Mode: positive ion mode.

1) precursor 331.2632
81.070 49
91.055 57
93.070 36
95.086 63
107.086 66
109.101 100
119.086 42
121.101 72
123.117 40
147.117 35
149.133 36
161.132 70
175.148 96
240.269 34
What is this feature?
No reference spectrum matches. Formula: undetermined. Low-mass fragments fit 161.132 C12H17+, 149.133 C11H17+, 123.117 C9H15+, 119.086 C9H11+, 109.101 C8H13+, 107.086 C8H11+, 95.086 C7H11+, 93.070 C7H9+, 91.055 C7H7+, 81.070 C6H9+. Often a marker: 91.055 (benzyl or tropylium); isomers are possible. Observed at 5.9 min.

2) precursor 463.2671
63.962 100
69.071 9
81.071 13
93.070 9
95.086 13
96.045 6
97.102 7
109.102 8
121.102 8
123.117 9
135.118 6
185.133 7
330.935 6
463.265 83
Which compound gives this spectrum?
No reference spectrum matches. Formula: undetermined. Low-mass fragments fit 123.117 C9H15+, 109.102 C8H13+, 97.102 C7H13+, 96.045 C5H6NO+, 95.086 C7H11+, 93.070 C7H9+, 81.071 C6H9+, 69.071 C5H9+. Observed at 6.0 min.

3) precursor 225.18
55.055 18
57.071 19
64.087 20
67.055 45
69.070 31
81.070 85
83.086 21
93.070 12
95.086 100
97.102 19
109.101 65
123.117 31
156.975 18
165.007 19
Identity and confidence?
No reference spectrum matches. Formula: undetermined. Observed at 6.2 min.

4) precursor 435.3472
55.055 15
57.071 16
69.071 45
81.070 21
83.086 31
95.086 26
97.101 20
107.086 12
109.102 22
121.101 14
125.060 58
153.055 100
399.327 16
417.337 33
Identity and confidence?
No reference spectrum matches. Formula: undetermined. Low-mass fragments fit 153.055 C8H9O3+, 125.060 C7H9O2+, 109.102 C8H13+, 107.086 C8H11+, 97.101 C7H13+, 95.086 C7H11+, 83.086 C6H11+, 81.070 C6H9+, 69.071 C5H9+, 57.071 C4H9+. Observed at 6.0 min.

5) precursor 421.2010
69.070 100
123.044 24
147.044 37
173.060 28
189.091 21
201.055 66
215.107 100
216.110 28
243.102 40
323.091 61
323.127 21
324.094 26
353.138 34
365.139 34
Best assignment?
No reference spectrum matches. Formula: undetermined. Low-mass fragments fit 123.044 C7H7O2+, 69.070 C5H9+. Observed at 6.2 min.

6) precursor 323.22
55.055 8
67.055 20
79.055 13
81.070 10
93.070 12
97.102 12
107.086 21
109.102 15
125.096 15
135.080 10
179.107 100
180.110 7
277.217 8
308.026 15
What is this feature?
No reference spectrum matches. Formula: undetermined. Low-mass fragments fit 125.096 C8H13O+, 109.102 C8H13+, 107.086 C8H11+, 97.102 C7H13+, 93.070 C7H9+, 81.070 C6H9+, 79.055 C6H7+, 67.055 C5H7+. Observed at 6.2 min.

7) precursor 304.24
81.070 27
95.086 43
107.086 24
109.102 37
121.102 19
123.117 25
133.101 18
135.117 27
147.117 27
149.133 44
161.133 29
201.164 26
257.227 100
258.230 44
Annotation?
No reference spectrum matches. Formula: undetermined. Low-mass fragments fit 161.133 C12H17+, 149.133 C11H17+, 123.117 C9H15+, 109.102 C8H13+, 107.086 C8H11+, 95.086 C7H11+, 81.070 C6H9+. Observed at 6.1 min.

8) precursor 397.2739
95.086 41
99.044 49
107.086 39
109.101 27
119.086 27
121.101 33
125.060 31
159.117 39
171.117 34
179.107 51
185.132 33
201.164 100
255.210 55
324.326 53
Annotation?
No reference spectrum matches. Formula: undetermined. Low-mass fragments fit 171.117 C13H15+, 159.117 C12H15+, 125.060 C7H9O2+, 119.086 C9H11+, 109.101 C8H13+, 107.086 C8H11+, 99.044 C5H7O2+, 95.086 C7H11+. Observed at 6.2 min.

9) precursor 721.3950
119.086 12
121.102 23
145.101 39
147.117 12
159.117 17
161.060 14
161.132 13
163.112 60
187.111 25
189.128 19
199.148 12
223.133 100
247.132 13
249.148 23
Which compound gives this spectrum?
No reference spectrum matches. Formula: undetermined. Low-mass fragments fit 161.132 C12H17+, 159.117 C12H15+, 145.101 C11H13+, 119.086 C9H11+. Observed at 6.0 min.

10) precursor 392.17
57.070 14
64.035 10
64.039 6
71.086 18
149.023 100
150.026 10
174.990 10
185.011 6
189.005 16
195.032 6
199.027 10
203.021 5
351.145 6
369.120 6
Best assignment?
Likely metal adduct ion. A better scan would help confirm this. Observed at 6.1 min.

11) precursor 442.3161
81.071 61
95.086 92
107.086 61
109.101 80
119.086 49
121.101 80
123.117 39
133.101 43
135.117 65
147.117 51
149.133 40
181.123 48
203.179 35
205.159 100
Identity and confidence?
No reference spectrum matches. Formula: undetermined. Low-mass fragments fit 149.133 C11H17+, 123.117 C9H15+, 119.086 C9H11+, 109.101 C8H13+, 107.086 C8H11+, 95.086 C7H11+, 81.071 C6H9+. Observed at 6.1 min.

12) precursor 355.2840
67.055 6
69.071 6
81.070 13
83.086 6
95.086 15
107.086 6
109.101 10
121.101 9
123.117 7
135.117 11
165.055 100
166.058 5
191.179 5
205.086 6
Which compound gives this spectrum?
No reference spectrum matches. Formula: undetermined. Low-mass fragments fit 123.117 C9H15+, 109.101 C8H13+, 107.086 C8H11+, 95.086 C7H11+, 83.086 C6H11+, 81.070 C6H9+, 69.071 C5H9+, 67.055 C5H7+. Observed at 6.2 min.

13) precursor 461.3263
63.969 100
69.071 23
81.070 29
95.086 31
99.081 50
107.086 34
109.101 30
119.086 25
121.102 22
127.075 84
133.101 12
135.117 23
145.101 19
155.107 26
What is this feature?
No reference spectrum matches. Formula: undetermined. Low-mass fragments fit 145.101 C11H13+, 127.075 C7H11O2+, 119.086 C9H11+, 109.101 C8H13+, 107.086 C8H11+, 99.081 C6H11O+, 95.086 C7H11+, 81.070 C6H9+, 69.071 C5H9+. Observed at 5.9 min.

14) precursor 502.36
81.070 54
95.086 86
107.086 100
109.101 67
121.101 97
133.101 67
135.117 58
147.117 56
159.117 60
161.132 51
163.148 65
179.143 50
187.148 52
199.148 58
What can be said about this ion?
C31H49O5+; most likely C31H48O5 as [M+H]+. No structure assigned. The selected precursor is its M+1 isotope peak. Observed at 6.1 min.

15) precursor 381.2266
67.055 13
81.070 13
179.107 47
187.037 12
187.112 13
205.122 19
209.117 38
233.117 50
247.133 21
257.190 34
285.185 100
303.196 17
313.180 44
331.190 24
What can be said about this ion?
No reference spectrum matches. Formula: undetermined. Low-mass fragments fit 81.070 C6H9+, 67.055 C5H7+. Observed at 5.9 min.

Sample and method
Organism or sample type: Euphorbiaceae
Instrument: Q-Exactive Plus
Preparation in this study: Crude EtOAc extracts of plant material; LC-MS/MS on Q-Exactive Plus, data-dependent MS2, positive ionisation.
Material: plant crude extract
Setting: New Caledonia
Method: Q-Exactive Plus, ddMS2, positive mode
Extract: ethyl acetate
Title: New Caledonian Euphorbiaceae part2
